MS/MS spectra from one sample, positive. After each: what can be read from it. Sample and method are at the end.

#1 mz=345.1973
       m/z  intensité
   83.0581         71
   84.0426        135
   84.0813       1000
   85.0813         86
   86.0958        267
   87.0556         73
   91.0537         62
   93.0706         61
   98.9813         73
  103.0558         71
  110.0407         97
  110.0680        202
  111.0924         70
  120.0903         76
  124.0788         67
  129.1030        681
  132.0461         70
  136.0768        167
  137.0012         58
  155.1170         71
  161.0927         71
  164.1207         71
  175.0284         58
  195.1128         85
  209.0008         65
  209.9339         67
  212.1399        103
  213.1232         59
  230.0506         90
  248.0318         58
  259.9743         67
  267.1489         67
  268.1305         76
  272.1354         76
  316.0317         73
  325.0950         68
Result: By mass alone: 111.0924 C6H11N2+, 93.0706 C7H9+, 87.0556 C3H7N2O+, 86.0958 C5H12N+, 84.0813 C5H10N+. Formula: undetermined. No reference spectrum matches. Eluted at 2.2 min.

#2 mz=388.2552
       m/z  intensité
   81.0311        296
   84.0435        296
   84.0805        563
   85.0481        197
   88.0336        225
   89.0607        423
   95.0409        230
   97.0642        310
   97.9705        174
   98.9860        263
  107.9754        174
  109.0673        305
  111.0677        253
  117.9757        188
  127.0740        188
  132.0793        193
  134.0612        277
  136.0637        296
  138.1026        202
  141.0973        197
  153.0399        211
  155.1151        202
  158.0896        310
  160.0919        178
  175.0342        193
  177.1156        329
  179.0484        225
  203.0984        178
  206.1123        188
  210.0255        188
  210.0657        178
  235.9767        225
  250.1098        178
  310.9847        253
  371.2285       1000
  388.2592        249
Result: Precursor loses NH3 to 371.2285. By mass alone: 89.0607 C4H9O2+, 84.0805 C5H10N+. Formula: undetermined. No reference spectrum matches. Eluted at 2.3 min.

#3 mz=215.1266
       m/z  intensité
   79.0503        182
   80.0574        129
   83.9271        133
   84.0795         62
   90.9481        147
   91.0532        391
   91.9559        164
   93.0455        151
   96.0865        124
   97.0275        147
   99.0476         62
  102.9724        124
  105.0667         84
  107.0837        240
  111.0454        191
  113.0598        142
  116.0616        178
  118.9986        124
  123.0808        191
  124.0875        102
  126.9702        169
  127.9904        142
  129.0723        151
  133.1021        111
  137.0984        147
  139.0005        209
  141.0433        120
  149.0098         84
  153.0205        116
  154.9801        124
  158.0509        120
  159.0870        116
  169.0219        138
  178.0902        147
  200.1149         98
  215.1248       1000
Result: By mass alone: 84.0795 C5H10N+. Formula: undetermined. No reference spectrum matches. Eluted at 2.3 min.

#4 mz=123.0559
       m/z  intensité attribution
   78.0378         40
   80.0491        742   C5H6N+
   81.0512         33
   95.0509         25
   96.0442        177  C5H6NO+
  106.0280         47  C6H4NO+
  117.0141         16
  123.0557       1000 C6H7N2O+ (precursor)
Result: Likely Nicotinamide, NC(=O)c1cccnc1 (C6H6N2O, [M+H]+). Eluted at 2.2 min.
Ranked candidates for C6H6N2O [M+H]+: Nicotinamide, NC(=O)c1cccnc1 90%; none of these 10%

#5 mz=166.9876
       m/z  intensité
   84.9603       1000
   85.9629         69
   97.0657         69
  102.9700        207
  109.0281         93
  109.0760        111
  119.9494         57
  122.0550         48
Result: Likely inorganic or metal-containing ion. A better scan would help confirm this. Eluted at 1.8 min.

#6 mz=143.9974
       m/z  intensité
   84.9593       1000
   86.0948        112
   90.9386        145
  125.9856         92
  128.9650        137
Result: Probably not a sample metabolite as such: calcium adduct ion, CaC3H6NO3+. A better scan would help confirm this. Eluted at 1.9 min.

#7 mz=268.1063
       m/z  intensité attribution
   84.0815        351  C5H10N+
   84.9605        155
   85.9454        125
   86.0968        114
   87.0531        122
   91.0525        118    C7H7+
  100.0735        181
  107.0502         85   C7H7O+
  107.0862        151
  116.0633        144
  119.0677        129
  125.0701        133 C6H9N2O+
  130.0666         92
  130.0840         89
  131.0160        100
  136.0625       1000  C5H6N5+
  137.0492        321
  142.0619        151 C5H8N3O2+
  145.0582         85
  146.0174        144
  152.0595        136
  156.0290        125
  156.9996         85
  158.0607        103
  163.1198        177
  165.0031        107
  171.0615        100
  185.1075         89
  189.0376        170
  189.9876        155
  200.0108        188
  208.1339        118
  217.0686        133
  224.9461         81
  226.0566        103 C7H8N5O4+
  266.0004        177
Result: Likely formula C10H13N5O4 ([M+H]+, ion C10H14N5O4+). A better scan would help confirm this. Eluted at 2.2 min.
Ranked candidates for C10H13N5O4 [M+H]+: Adenosine, Nc1ncnc2c1ncn2C1OC(CO)C(O)C1O 20%; none of these 80%

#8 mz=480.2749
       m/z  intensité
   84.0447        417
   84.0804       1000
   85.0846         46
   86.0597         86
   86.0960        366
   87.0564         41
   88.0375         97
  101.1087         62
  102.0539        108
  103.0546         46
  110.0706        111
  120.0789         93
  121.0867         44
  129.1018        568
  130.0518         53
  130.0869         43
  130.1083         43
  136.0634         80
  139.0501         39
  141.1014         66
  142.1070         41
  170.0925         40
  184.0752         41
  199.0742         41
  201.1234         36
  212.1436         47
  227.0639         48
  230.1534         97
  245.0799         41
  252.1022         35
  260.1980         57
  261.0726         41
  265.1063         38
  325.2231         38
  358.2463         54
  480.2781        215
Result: By mass alone: 102.0539 C4H8NO2+, 101.1087 C5H13N2+, 86.0960 C5H12N+, 86.0597 C4H8NO+, 84.0804 C5H10N+. Formula: undetermined. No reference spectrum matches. Eluted at 2.3 min.

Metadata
Organism: Mus musculus
Instrument: maXis
This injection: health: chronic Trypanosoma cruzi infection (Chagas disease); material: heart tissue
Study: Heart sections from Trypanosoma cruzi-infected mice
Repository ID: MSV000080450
